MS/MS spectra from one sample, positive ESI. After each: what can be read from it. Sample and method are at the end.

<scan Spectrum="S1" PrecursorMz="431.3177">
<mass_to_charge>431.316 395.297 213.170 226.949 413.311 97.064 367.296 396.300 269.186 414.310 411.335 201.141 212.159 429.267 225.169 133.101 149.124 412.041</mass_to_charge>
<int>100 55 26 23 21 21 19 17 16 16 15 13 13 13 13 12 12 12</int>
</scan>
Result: Mass differences fit 2 H2O to 395.297. Assigned ions: 395.297 C27H39O2+, 97.064 C6H9O+. Tentative composition C27H43O4+. Elutes at 4.4 min.

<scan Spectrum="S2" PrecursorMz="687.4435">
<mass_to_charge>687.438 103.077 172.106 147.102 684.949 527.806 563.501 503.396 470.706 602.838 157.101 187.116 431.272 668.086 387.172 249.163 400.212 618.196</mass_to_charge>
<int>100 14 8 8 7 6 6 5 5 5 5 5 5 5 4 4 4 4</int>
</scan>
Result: By mass alone: 103.077 C5H11O2+. Formula: undetermined. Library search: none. Elutes at 4.4 min.

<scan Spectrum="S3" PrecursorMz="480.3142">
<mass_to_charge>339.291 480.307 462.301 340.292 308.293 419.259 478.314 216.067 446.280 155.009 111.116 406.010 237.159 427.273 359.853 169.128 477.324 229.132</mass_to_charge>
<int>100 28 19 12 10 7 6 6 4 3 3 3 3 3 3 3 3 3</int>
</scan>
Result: Mass differences fit H2O to 462.301, C2H8NO4P to 339.291. C23H47NO7P+; most likely C23H46NO7P as [M+H]+. No structure assigned. Class: Glycerophospholipids. This scan alone may not settle the call. Elutes at 4.5 min.

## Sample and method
Organism: Homo sapiens
Acquired on: maXis
Study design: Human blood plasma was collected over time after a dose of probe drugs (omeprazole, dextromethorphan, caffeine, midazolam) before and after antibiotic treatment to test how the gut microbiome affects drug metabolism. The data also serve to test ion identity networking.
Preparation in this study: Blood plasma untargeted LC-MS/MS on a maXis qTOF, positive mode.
Sample: time: 000 min after dosing; method: LC-MS/MS positive mode maXis; material: blood plasma; treatment: probe drugs (omeprazole, dextromethorphan, caffeine, midazolam); clinical group: before antibiotics
Study: INN - Drug Metabolism Blood
